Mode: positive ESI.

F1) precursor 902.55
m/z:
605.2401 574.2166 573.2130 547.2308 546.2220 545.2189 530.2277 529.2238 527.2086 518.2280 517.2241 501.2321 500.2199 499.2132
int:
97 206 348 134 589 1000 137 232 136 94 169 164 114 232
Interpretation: Ion C55H73N4O7+, likely [M+H]+ of C55H72N4O7; structure open. What was isolated is the M+1 isotope of that ion. Retention 8.4 min.

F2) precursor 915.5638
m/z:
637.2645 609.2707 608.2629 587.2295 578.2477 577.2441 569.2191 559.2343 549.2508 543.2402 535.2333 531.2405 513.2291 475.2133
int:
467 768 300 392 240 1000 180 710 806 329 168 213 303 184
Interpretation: Formula: undetermined. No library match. Retention 8.4 min.

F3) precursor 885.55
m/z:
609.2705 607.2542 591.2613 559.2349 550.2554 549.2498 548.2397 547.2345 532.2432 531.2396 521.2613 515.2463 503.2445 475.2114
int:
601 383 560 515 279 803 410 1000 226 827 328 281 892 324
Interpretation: Formula: undetermined. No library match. Retention 8.4 min.

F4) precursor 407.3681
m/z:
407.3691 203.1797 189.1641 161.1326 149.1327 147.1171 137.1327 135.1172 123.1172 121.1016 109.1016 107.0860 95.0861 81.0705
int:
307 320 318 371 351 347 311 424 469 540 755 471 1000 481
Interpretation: Low-mass fragments fit 137.1327 C10H17+, 109.1016 C8H13+, 107.0860 C8H11+, 95.0861 C7H11+, 81.0705 C6H9+. Formula: undetermined. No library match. Retention 8.4 min.

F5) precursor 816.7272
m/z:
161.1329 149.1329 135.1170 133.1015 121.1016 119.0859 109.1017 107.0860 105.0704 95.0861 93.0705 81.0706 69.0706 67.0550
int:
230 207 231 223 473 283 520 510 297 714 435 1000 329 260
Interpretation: Low-mass fragments fit 119.0859 C9H11+, 109.1017 C8H13+, 107.0860 C8H11+, 105.0704 C8H9+, 95.0861 C7H11+, 93.0705 C7H9+, 81.0706 C6H9+, 69.0706 C5H9+, 67.0550 C5H7+. Formula: undetermined. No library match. Retention 8.4 min.

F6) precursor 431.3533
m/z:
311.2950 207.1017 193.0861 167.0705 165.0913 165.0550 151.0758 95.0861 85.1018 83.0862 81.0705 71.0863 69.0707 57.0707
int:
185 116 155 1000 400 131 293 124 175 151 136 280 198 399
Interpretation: Low-mass fragments fit 95.0861 C7H11+, 85.1018 C6H13+, 83.0862 C6H11+, 81.0705 C6H9+, 71.0863 C5H11+, 69.0707 C5H9+. Formula: undetermined. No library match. Retention 8.4 min.

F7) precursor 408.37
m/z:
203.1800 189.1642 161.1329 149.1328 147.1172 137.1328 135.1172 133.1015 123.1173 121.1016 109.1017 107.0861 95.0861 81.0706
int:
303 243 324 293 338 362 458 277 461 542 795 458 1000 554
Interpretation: Ion formula probably C30H47+. What was isolated is the M+1 isotope of that ion. Retention 8.4 min.

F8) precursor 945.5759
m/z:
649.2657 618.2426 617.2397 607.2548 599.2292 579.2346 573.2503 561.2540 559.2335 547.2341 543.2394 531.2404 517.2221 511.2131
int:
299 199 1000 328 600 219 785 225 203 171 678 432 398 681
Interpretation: Formula: undetermined. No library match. Retention 8.5 min.

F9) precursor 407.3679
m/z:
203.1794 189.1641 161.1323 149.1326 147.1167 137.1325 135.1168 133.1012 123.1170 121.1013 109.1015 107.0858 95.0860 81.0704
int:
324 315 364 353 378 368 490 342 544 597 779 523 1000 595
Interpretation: Low-mass fragments fit 137.1325 C10H17+, 109.1015 C8H13+, 107.0858 C8H11+, 95.0860 C7H11+, 81.0704 C6H9+. Formula: undetermined. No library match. Retention 8.5 min.

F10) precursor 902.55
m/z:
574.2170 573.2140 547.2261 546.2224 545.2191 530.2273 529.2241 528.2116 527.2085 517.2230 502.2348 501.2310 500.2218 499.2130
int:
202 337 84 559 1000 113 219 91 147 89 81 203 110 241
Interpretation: Ion C55H73N4O7+, likely [M+H]+ of C55H72N4O7; structure open. What was isolated is the M+1 isotope of that ion. Retention 8.5 min.

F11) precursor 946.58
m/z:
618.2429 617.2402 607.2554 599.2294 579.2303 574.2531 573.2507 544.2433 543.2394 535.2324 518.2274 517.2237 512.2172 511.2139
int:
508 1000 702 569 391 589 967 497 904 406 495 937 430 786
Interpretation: Ion C57H77N4O8+, likely [M+H]+ of C57H76N4O8; structure open. What was isolated is the M+1 isotope of that ion. Retention 8.5 min.

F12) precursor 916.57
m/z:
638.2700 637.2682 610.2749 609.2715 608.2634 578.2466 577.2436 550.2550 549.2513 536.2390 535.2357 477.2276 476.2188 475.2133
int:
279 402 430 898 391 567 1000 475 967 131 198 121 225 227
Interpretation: Formula: undetermined. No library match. Retention 8.5 min.

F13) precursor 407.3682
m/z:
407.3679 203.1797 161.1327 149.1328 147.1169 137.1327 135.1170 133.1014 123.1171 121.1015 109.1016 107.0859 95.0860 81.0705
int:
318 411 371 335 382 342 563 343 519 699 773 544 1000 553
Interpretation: Low-mass fragments fit 137.1327 C10H17+, 109.1016 C8H13+, 107.0859 C8H11+, 95.0860 C7H11+, 81.0705 C6H9+. Formula: undetermined. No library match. Retention 8.5 min.

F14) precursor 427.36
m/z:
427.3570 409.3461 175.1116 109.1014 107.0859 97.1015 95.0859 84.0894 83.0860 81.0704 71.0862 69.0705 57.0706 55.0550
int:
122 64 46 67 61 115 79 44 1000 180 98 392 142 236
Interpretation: Low-mass fragments fit 109.1014 C8H13+, 107.0859 C8H11+, 97.1015 C7H13+, 95.0859 C7H11+, 83.0860 C6H11+, 81.0704 C6H9+, 71.0862 C5H11+, 69.0705 C5H9+, 57.0706 C4H9+, 55.0550 C4H7+. Formula: undetermined. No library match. Retention 8.5 min.

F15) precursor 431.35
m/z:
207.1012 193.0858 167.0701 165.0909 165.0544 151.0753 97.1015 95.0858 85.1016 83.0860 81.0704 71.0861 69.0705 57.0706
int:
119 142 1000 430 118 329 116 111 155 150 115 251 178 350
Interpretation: Low-mass fragments fit 97.1015 C7H13+, 95.0858 C7H11+, 85.1016 C6H13+, 83.0860 C6H11+, 81.0704 C6H9+, 71.0861 C5H11+, 69.0705 C5H9+, 57.0706 C4H9+. Formula: undetermined. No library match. Retention 8.6 min.

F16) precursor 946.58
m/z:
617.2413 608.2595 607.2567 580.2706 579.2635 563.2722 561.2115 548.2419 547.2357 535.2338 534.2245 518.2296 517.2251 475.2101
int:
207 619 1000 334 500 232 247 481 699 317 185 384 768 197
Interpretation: Ion formula probably C57H77N4O8+. What was isolated is the M+1 isotope of that ion. Retention 8.6 min.

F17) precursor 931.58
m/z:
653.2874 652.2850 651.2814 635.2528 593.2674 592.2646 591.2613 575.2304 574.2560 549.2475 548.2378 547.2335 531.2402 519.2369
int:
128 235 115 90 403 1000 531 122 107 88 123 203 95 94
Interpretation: Ion formula probably C57H77N4O7+. What was isolated is the M+2 isotope of that ion. Retention 8.6 min.

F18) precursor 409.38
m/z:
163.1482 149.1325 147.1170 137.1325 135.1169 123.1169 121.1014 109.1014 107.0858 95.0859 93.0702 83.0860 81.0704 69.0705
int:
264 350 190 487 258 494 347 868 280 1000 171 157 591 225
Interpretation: Low-mass fragments fit 137.1325 C10H17+, 109.1014 C8H13+, 107.0858 C8H11+, 95.0859 C7H11+, 93.0702 C7H9+, 83.0860 C6H11+, 81.0704 C6H9+, 69.0705 C5H9+. Formula: undetermined. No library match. Retention 8.6 min.

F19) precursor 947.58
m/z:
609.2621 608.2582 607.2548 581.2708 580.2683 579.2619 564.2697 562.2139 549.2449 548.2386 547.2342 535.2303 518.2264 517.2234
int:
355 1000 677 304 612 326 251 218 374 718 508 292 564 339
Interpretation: Ion formula probably C57H77N4O8+. What was isolated is the M+2 isotope of that ion. Retention 8.6 min.

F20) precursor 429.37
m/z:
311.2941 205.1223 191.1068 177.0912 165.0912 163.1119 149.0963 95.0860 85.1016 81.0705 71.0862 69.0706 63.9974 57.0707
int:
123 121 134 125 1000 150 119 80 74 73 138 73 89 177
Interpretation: Low-mass fragments fit 163.1119 C11H15O+, 149.0963 C10H13O+, 95.0860 C7H11+, 85.1016 C6H13+, 81.0705 C6H9+, 71.0862 C5H11+, 69.0706 C5H9+, 57.0707 C4H9+. Formula: undetermined. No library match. Retention 8.6 min.

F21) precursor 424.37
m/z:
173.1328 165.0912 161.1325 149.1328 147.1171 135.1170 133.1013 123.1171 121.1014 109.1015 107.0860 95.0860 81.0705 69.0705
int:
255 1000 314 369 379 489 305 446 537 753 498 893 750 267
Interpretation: Low-mass fragments fit 109.1015 C8H13+, 107.0860 C8H11+, 95.0860 C7H11+, 81.0705 C6H9+, 69.0705 C5H9+. Formula: undetermined. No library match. Retention 8.6 min.

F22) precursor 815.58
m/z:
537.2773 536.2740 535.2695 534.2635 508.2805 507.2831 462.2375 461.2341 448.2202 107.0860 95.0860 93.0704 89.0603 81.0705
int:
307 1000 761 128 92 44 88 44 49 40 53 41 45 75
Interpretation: Low-mass fragments fit 95.0860 C7H11+, 81.0705 C6H9+. Formula: undetermined. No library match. Retention 8.6 min.

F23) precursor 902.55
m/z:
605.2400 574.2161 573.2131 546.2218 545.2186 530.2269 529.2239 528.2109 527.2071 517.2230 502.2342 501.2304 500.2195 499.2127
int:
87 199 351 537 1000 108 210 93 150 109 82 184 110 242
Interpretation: Ion C55H73N4O7+, likely [M+H]+ of C55H72N4O7; structure open. What was isolated is the M+1 isotope of that ion. Retention 8.6 min.

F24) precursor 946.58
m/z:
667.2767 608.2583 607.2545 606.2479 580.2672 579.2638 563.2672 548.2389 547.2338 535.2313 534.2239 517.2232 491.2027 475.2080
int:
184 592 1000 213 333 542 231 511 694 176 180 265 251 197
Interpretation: Ion formula probably C57H77N4O8+. What was isolated is the M+1 isotope of that ion. Retention 8.6 min.

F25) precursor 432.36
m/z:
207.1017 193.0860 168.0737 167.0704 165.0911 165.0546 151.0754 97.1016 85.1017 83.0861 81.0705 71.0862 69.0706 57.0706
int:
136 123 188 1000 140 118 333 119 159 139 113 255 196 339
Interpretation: Low-mass fragments fit 97.1016 C7H13+, 85.1017 C6H13+, 83.0861 C6H11+, 81.0705 C6H9+, 71.0862 C5H11+, 69.0706 C5H9+, 57.0706 C4H9+. Formula: undetermined. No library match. Retention 8.6 min.

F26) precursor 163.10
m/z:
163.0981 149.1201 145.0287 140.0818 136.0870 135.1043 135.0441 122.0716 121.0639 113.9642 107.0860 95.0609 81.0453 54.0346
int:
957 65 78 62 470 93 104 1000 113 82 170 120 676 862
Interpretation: Low-mass fragments fit 107.0860 C8H11+, 95.0609 C5H7N2+, 81.0453 C4H5N2+, 54.0346 C3H4N+. Formula: undetermined. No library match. Retention 8.6 min.

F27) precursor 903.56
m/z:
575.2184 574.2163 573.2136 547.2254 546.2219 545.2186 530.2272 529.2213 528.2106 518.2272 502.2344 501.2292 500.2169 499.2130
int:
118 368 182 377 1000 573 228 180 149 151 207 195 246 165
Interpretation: Formula: undetermined. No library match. Retention 8.6 min.

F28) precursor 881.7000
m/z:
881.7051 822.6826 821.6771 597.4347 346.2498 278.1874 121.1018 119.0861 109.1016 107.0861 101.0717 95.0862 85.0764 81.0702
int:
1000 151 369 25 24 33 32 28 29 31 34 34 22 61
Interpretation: Low-mass fragments fit 119.0861 C9H11+, 109.1016 C8H13+, 107.0861 C8H11+, 101.0717 C4H9N2O+, 95.0862 C7H11+, 85.0764 C4H9N2+, 81.0702 C6H9+. Formula: undetermined. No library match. Retention 8.6 min.

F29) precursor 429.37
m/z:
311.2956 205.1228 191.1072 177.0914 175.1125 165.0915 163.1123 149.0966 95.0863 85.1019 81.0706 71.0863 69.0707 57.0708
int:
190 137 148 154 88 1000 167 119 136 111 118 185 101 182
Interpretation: Low-mass fragments fit 165.0915 C10H13O2+, 163.1123 C11H15O+, 149.0966 C10H13O+, 95.0863 C7H11+, 85.1019 C6H13+, 81.0706 C6H9+, 71.0863 C5H11+, 69.0707 C5H9+. Formula: undetermined. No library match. Retention 8.7 min.

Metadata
Organism or sample type: Euphorbiaceae
Instrument: Q-Exactive Plus
Preparation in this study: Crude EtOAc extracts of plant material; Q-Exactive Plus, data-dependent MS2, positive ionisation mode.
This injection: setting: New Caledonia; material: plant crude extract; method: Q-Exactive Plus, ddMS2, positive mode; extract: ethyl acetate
Data set: New Caledonian Euphorbiaceae part1
Repository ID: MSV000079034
